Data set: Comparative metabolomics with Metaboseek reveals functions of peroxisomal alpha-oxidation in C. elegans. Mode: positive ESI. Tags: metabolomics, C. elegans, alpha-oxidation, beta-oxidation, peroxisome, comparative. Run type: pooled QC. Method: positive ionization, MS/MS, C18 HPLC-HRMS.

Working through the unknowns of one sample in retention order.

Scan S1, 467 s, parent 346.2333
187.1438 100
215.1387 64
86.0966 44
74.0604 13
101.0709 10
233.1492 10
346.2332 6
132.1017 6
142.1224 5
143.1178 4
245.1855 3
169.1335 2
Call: Tentatively Thr-Leu-Ile, CCC(C)C(NC(=O)C(CC(C)C)NC(=O)C(N)C(C)O)C(=O)O or a related isomer (C16H31N3O5, [M+H]+). Likely class: Polypeptides. (p = 0.52).
Candidates for C16H31N3O5 [M+H]+, with the chance of each: Thr-Ile-Ile, CCC(C)C(NC(=O)C(NC(=O)C(N)C(C)O)C(C)CC)C(=O)O (0.13); Thr-Ile-Leu, CCC(C)C(NC(=O)C(N)C(C)O)C(=O)NC(CC(C)C)C(=O)O (0.07); Thr-Leu-Ile, CCC(C)C(NC(=O)C(CC(C)C)NC(=O)C(N)C(C)O)C(=O)O (0.05); other (0.75)
Peaks: 74.0604 = C3H8NO+; 86.0966 = C5H12N+; 101.0709 = C4H9N2O+; 132.1017 = C6H14NO2+; 142.1224 = C8H16NO+; 187.1438 = C9H19N2O2+ (loss of C7H13NO3); 215.1387 = C10H19N2O3+ (loss of C6H13NO2); 233.1492 = C10H21N2O4+ (loss of C6H11NO); 346.2332 = C16H32N3O5+ (precursor)

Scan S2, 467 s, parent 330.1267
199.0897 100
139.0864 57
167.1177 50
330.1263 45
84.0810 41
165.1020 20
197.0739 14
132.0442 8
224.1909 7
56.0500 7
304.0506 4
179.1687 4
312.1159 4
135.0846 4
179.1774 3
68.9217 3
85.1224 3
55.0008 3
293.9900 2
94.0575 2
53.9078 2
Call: Formula candidates: C17H20N3O2S+ (66% of fragment height). The first would be C17H19N3O2S as [M+H]+. If C17H20N3O2S+: peaks explained: 199.0897 C9H15N2OS+, 197.0739 C9H13N2OS+, 167.1177 C9H15N2O+, 165.1020 C9H13N2O+, 139.0864 C7H11N2O+, 132.0442 C8H6NO+, 84.0810 C5H10N+, 56.0500 C3H6N+. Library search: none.

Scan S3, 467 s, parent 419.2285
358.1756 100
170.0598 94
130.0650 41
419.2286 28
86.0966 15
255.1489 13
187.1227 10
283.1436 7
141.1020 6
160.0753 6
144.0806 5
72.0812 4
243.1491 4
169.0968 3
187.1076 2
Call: C21H31N4O5+; most likely C21H30N4O5 as [M+H]+. No structure assigned. Likely class: Carboxylic acids and derivatives. (p = 0.86).
Candidates for C21H30N4O5 [M+H]+, with the chance of each: CC(C)CC(NC(=O)C(Cc1c[nH]c2ccccc12)[N+](C)(C)[O-])C(=O)NCC(=O)O (in silico) (0.12); other (0.88)
Peaks: 72.0812 = C4H10N+; 86.0966 = C5H12N+; 130.0650 = C9H8N+; 141.1020 = C7H13N2O+; 144.0806 = C10H10N+; 160.0753 = C10H10NO+; 170.0598 = C11H8NO+; 187.1227 = C12H15N2+; 255.1489 = C16H19N2O+ (loss of C5H12N2O4); 283.1436 = C17H19N2O2+ (loss of C4H12N2O3); 358.1756 = C19H24N3O4+ (loss of C2H7NO); 419.2286 = C21H31N4O5+ (precursor)

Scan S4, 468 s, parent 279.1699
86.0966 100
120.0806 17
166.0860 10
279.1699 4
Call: Tentatively H-Leu-Phe-OH, CC(C)CC(N)C(=O)NC(Cc1ccccc1)C(=O)O or a related isomer (C15H22N2O3, [M+H]+). Likely class: Carboxylic acids and derivatives. (p = 0.53).
Candidates for C15H22N2O3 [M+H]+, with the chance of each: H-Leu-Phe-OH, CC(C)CC(N)C(=O)NC(Cc1ccccc1)C(=O)O (0.53); H-Ile-Phe, CCC(C)C(N)C(=O)NC(Cc1ccccc1)C(=O)O (0.06); other (0.41)
Peaks: 86.0966 = C5H12N+ (loss of C10H11NO3); 120.0806 = C8H10N+ (loss of C7H13NO3); 166.0860 = C9H12NO2+ (loss of C6H11NO); 279.1699 = C15H23N2O3+ (precursor)

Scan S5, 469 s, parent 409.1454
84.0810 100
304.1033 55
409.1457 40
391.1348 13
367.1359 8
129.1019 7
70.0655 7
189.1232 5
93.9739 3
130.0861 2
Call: Losses from the precursor: H2O to 391.1348. Formula candidates: C16H21N6O7+ (69% of fragment height). The first would be C16H20N6O7 as [M+H]+. If C16H21N6O7+: assigned ions: 391.1348 C16H19N6O6+, 367.1359 C14H19N6O6+, 304.1033 C13H14N5O4+, 189.1232 C8H17N2O3+, 129.1019 C6H13N2O+, 84.0810 C5H10N+, 70.0655 C4H8N+. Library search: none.

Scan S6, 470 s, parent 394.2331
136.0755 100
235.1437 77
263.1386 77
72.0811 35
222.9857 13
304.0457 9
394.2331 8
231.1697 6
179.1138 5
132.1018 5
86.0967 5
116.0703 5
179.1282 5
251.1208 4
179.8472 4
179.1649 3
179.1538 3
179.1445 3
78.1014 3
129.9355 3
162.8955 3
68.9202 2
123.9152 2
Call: Tentatively Tyr-Val-Ile, CCC(C)C(NC(=O)C(NC(=O)C(N)Cc1ccc(O)cc1)C(C)C)C(=O)O or a related isomer (C20H31N3O5, [M+H]+). (p = 0.51).
Candidates for C20H31N3O5 [M+H]+, with the chance of each: Tyr-Val-Leu, CC(C)CC(NC(=O)C(NC(=O)C(N)Cc1ccc(O)cc1)C(C)C)C(=O)O (0.11); Tyr-Val-Ile, CCC(C)C(NC(=O)C(NC(=O)C(N)Cc1ccc(O)cc1)C(C)C)C(=O)O (0.07); other (0.82)
Peaks: 72.0811 = C4H10N+; 86.0967 = C5H12N+; 116.0703 = C5H10NO2+; 132.1018 = C6H14NO2+; 136.0755 = C8H10NO+; 179.1282 = C8H19O4+; 231.1697 = C11H23N2O3+ (loss of C9H9NO2); 235.1437 = C13H19N2O2+ (loss of C7H13NO3); 263.1386 = C14H19N2O3+ (loss of C6H13NO2); 394.2331 = C20H32N3O5+ (precursor)

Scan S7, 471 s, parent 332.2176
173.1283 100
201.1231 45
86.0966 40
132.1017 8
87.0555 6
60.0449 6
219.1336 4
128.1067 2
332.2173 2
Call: Tentatively Ser-Ile-Leu, CCC(C)C(NC(=O)C(N)CO)C(=O)NC(CC(C)C)C(=O)O or a related isomer (C15H29N3O5, [M+H]+). Likely class: Carboxylic acids and derivatives. (p = 0.51).
Candidates for C15H29N3O5 [M+H]+, with the chance of each: Ser-Ile-Ile, CCC(C)C(NC(=O)C(NC(=O)C(N)CO)C(C)CC)C(=O)O (0.16); Ser-Ile-Leu, CCC(C)C(NC(=O)C(N)CO)C(=O)NC(CC(C)C)C(=O)O (0.10); Ser-Leu-Leu, CC(C)CC(NC(=O)C(CC(C)C)NC(=O)C(N)CO)C(=O)O (0.04); Ser-Leu-Ile, CCC(C)C(NC(=O)C(CC(C)C)NC(=O)C(N)CO)C(=O)O (0.04); other (0.66)
Peaks: 60.0449 = C2H6NO+; 86.0966 = C5H12N+; 87.0555 = C3H7N2O+; 132.1017 = C6H14NO2+; 173.1283 = C8H17N2O2+ (loss of C7H13NO3); 201.1231 = C9H17N2O3+ (loss of C6H13NO2); 332.2173 = C15H30N3O5+ (precursor)

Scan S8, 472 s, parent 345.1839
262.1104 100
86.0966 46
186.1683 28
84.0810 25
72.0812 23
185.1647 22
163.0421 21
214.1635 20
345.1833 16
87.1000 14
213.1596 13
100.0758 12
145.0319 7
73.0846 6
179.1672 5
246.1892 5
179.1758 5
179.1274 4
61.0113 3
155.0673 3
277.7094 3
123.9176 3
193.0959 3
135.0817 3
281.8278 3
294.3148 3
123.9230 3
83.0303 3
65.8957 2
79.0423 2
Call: Tentative composition C16H29N2O4S+. Another ion of the same compound would help confirm this. (p = 0.86).
Peaks: 72.0812 = C4H10N+; 84.0810 = C5H10N+; 86.0966 = C5H12N+; 100.0758 = C5H10NO+; 145.0319 = C6H9O2S+; 163.0421 = C6H11O3S+ (loss of C10H18N2O); 179.1274 = C8H19O4+ (loss of C8H10N2S); 185.1647 = C10H21N2O+ (loss of C6H8O3S); 213.1596 = C11H21N2O2+ (loss of C5H8O2S); 262.1104 = C11H20NO4S+ (loss of C5H9N); 345.1833 = C16H29N2O4S+ (precursor)

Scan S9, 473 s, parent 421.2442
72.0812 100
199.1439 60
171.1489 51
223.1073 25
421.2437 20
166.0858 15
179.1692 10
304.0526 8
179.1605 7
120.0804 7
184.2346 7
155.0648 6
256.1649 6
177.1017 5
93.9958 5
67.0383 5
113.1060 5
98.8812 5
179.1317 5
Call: Low-mass fragments fit 171.1489 C9H19N2O+, 120.0804 C8H10N+. No confident formula. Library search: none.

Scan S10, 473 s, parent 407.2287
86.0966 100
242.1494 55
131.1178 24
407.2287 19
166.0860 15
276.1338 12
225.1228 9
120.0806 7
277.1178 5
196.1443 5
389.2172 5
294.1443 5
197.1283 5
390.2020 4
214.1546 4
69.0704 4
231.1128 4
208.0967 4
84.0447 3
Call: Tentatively Leu-Gln-Phe, CC(C)CC(N)C(=O)NC(CCC(N)=O)C(=O)NC(Cc1ccccc1)C(=O)O or a related isomer (C20H30N4O5, [M+H]+). Likely class: Polypeptides. (p = 0.51).
Candidates for C20H30N4O5 [M+H]+, with the chance of each: Ile-Gln-Phe, CCC(C)C(N)C(=O)NC(CCC(N)=O)C(=O)NC(Cc1ccccc1)C(=O)O (0.30); Leu-Gln-Phe, CC(C)CC(N)C(=O)NC(CCC(N)=O)C(=O)NC(Cc1ccccc1)C(=O)O (0.11); other (0.59)
Peaks: 86.0966 = C5H12N+; 120.0806 = C8H10N+; 131.1178 = C6H15N2O+; 166.0860 = C9H12NO2+; 196.1443 = C10H18N3O+; 197.1283 = C10H17N2O2+; 214.1546 = C10H20N3O2+ (loss of C10H11NO3); 225.1228 = C11H17N2O3+ (loss of C9H14N2O2); 242.1494 = C11H20N3O3+ (loss of C9H11NO2); 276.1338 = C14H18N3O3+ (loss of C6H13NO2); 277.1178 = C14H17N2O4+ (loss of C6H14N2O); 294.1443 = C14H20N3O4+ (loss of C6H11NO); 389.2172 = C20H29N4O4+ (loss of H2O); 390.2020 = C20H28N3O5+ (loss of NH3); 407.2287 = C20H31N4O5+ (precursor)

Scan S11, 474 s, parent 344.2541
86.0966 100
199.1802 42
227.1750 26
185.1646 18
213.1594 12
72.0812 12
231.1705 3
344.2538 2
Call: Tentatively Leu-Ile-Val, CCC(C)C(NC(=O)C(N)CC(C)C)C(=O)NC(C(=O)O)C(C)C or a related isomer (C17H33N3O4, [M+H]+). (p = 0.52).
Candidates for C17H33N3O4 [M+H]+, with the chance of each: Ile-Ile-Val, CCC(C)C(N)C(=O)NC(C(=O)NC(C(=O)O)C(C)C)C(C)CC (0.18); Leu-Ile-Val, CCC(C)C(NC(=O)C(N)CC(C)C)C(=O)NC(C(=O)O)C(C)C (0.07); Ile-Leu-Val, CCC(C)C(N)C(=O)NC(CC(C)C)C(=O)NC(C(=O)O)C(C)C (0.07); Leu-Leu-Val, CC(C)CC(N)C(=O)NC(CC(C)C)C(=O)NC(C(=O)O)C(C)C (0.05); other (0.63)
Peaks: 72.0812 = C4H10N+; 86.0966 = C5H12N+; 185.1646 = C10H21N2O+ (loss of C7H13NO3); 199.1802 = C11H23N2O+ (loss of C6H11NO3); 213.1594 = C11H21N2O2+ (loss of C6H13NO2); 227.1750 = C12H23N2O2+ (loss of C5H11NO2); 344.2538 = C17H34N3O4+ (precursor)

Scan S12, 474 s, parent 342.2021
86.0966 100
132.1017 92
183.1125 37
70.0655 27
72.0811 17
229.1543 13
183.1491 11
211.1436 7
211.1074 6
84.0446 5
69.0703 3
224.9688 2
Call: C16H28N3O5+; most likely C16H27N3O5 as [M+H]+. No structure assigned. Likely class: Carboxylic acids and derivatives. (p = 0.81).
Candidates for C16H27N3O5 [M+H]+, with the chance of each: CC(C)CC(NC(=O)C(NC(=O)C1CCC(=O)N1)C(C)C)C(=O)O (in silico) (0.09); CCC(C)C(NC(=O)C(NC(=O)C1CCC(=O)N1)C(C)C)C(=O)O (in silico) (0.04); other (0.87)
Peaks: 70.0655 = C4H8N+; 72.0811 = C4H10N+; 84.0446 = C4H6NO+; 86.0966 = C5H12N+; 132.1017 = C6H14NO2+; 183.1125 = C9H15N2O2+ (loss of C7H13NO3); 183.1491 = C10H19N2O+ (loss of C6H9NO4); 211.1074 = C10H15N2O3+ (loss of C6H13NO2); 211.1436 = C11H19N2O2+ (loss of C5H9NO3); 229.1543 = C11H21N2O3+ (loss of C5H7NO2)

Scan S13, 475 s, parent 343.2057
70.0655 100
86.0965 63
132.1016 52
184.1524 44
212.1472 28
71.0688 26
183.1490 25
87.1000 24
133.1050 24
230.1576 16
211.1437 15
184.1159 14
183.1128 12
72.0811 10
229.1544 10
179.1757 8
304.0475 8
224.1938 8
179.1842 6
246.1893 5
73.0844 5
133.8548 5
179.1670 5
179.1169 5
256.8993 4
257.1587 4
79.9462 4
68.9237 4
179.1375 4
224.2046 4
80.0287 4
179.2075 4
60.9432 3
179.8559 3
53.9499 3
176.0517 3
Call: Tentative composition C16H28N3O5+. The selected precursor is its M+1 isotope peak. (p = 0.77)

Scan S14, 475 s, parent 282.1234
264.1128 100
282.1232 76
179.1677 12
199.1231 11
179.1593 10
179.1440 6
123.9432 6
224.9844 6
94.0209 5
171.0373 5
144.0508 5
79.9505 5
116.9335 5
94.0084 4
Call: Losses from the precursor: H2O to 264.1128. Formula candidates: C16H16N3O2+ (33% of fragment height). The first would be C16H15N3O2 as [M+H]+. If C16H16N3O2+: peaks explained: 264.1128 C16H14N3O+, 199.1231 C13H15N2+. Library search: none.

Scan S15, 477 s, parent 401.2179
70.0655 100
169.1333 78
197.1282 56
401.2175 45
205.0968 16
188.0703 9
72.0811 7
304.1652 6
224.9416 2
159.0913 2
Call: Tentatively CC(C)C(NC(=O)C1CCCN1)C(=O)NC(Cc1c[nH]c2ccccc12)C(=O)O or a related isomer (C21H28N4O4, [M+H]+). Likely class: Carboxylic acids and derivatives. (p = 0.66).
Candidates for C21H28N4O4 [M+H]+, with the chance of each: CC(C)C(NC(=O)C1CCCN1)C(=O)NC(Cc1c[nH]c2ccccc12)C(=O)O (0.66); other (0.34)
Peaks: 70.0655 = C4H8N+; 72.0811 = C4H10N+; 169.1333 = C9H17N2O+; 188.0703 = C11H10NO2+; 197.1282 = C10H17N2O2+; 205.0968 = C11H13N2O2+ (loss of C10H16N2O2); 304.1652 = C16H22N3O3+ (loss of C5H7NO); 401.2175 = C21H29N4O4+ (precursor)

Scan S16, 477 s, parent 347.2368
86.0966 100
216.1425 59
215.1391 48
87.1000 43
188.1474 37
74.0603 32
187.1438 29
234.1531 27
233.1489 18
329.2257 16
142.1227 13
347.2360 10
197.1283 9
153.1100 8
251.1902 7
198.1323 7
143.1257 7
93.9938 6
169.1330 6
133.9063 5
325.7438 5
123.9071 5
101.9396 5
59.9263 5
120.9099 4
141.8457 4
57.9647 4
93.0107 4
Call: Tentatively Thr-Leu-Ile, CCC(C)C(NC(=O)C(CC(C)C)NC(=O)C(N)C(C)O)C(=O)O or a related isomer (C16H31N3O5, [M+H]+). The selected precursor is its M+1 isotope peak. (p = 0.51)
